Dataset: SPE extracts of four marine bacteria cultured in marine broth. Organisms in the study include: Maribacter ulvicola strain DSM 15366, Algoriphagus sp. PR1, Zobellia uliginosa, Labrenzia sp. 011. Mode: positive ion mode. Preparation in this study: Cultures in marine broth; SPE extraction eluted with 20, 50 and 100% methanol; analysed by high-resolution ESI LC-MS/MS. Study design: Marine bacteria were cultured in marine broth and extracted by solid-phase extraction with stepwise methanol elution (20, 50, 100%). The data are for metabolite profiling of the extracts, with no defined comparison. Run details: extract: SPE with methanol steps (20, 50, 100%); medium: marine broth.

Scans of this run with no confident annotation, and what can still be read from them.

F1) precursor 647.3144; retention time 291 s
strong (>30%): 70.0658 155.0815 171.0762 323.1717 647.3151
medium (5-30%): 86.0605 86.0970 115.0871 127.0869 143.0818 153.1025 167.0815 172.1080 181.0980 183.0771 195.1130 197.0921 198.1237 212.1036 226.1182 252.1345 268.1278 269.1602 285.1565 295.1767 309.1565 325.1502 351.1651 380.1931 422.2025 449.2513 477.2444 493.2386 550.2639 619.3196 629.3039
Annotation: Losses from the precursor: H2O to 629.3039, CO to 619.3196. Tentative formulas, best first: C35H41F2N6O4+ (score 0.71, explains 100%); C28H47N4O13+ (score 0.27, explains 100%). If right, neutral C35H40F2N6O4, [M+H]+. If C35H41F2N6O4+: peaks explained: 629.3039 C35H39F2N6O3+, 619.3196 C34H41F2N6O3+, 380.1931 C23H24F2N3+, 351.1651 C22H21F2N2+, 325.1502 C20H19F2N2+, 323.1717 C15H23N4O4+, 309.1565 C14H21N4O4+, 285.1565 C12H21N4O4+, 269.1602 C12H21N4O3+, 226.1182 C10H16N3O3+, 172.1080 C7H14N3O2+, 171.0762 C7H11N2O3+, 167.0815 C8H11N2O2+, 155.0815 C7H11N2O2+, 143.0818 C6H11N2O2+, 127.0869 C6H11N2O+, 115.0871 C5H11N2O+, 86.0970 C5H12N+, 86.0605 C4H8NO+, 70.0658 C4H8N+. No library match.

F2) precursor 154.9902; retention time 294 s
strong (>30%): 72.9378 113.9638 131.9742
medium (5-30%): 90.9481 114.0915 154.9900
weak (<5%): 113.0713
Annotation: Likely inorganic or metal-containing ion.

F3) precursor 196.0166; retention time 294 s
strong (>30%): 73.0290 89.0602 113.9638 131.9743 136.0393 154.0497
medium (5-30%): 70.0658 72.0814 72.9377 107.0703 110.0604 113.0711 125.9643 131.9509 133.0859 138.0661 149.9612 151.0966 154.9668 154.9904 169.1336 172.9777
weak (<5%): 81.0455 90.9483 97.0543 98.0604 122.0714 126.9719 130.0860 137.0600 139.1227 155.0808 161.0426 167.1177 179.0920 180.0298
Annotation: Likely iron adduct ion: FeC6H10N3O+.

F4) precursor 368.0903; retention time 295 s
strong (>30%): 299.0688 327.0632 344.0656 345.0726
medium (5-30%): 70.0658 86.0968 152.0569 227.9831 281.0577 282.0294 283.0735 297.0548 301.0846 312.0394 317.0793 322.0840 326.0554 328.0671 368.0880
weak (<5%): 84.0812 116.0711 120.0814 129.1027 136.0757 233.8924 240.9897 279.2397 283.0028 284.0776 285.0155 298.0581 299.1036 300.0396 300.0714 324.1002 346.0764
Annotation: By mass alone: 86.0968 C5H12N+, 70.0658 C4H8N+. Formula: undetermined. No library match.

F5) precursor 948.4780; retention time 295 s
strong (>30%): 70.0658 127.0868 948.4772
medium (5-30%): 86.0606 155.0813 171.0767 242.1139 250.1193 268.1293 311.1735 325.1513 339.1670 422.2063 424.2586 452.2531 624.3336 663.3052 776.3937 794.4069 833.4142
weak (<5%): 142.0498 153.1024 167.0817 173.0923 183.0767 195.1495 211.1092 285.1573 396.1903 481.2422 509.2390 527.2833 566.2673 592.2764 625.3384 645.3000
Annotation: By mass alone: 142.0498 C6H8NO3+, 127.0868 C6H11N2O+, 86.0606 C4H8NO+, 70.0658 C4H8N+. Commonly read as 70.0658 (proline immonium), though other structures fit. Formula: undetermined. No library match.

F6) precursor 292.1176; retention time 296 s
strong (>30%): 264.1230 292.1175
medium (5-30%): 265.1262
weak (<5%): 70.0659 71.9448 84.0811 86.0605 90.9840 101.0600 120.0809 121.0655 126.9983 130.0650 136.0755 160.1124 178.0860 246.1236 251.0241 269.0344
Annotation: Losses from the precursor: CO to 264.1230. Tentative formulas, best first: C15H18NO5+ (score 0.89, explains 73%). If right, neutral C15H17NO5, [M+H]+. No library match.

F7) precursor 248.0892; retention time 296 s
strong (>30%): 248.0894 [C11H15NNaO4+ (precursor)]
medium (5-30%): 84.0814 [C5H10N+] 136.0758 [C8H10NO+ tyrosine immonium]
weak (<5%): 88.9850 [H2NaO4+] 91.0550 [C7H7+ benzyl/tropylium] 119.0490 [C8H7O+] 120.0810 [C8H10N+ phenylalanine immonium] 170.0593 [C11H8NO+ (loss of H7NaO3)] 175.0858
Annotation: Likely Etilevodopa, CCOC(=O)C(N)Cc1ccc(O)c(O)c1 (C11H15NO4, [M+Na]+).
Candidates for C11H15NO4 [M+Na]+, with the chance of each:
  78% Etilevodopa, CCOC(=O)C(N)Cc1ccc(O)c(O)c1
  22% other

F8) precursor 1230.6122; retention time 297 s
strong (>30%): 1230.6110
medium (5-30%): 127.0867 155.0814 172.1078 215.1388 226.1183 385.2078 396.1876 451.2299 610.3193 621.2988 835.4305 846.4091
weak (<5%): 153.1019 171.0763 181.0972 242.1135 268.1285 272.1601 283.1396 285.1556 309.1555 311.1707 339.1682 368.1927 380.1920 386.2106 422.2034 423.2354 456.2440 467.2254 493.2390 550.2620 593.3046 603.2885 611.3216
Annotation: By mass alone: 172.1078 C7H14N3O2+, 171.0763 C7H11N2O3+, 127.0867 C6H11N2O+. Formula: undetermined. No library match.
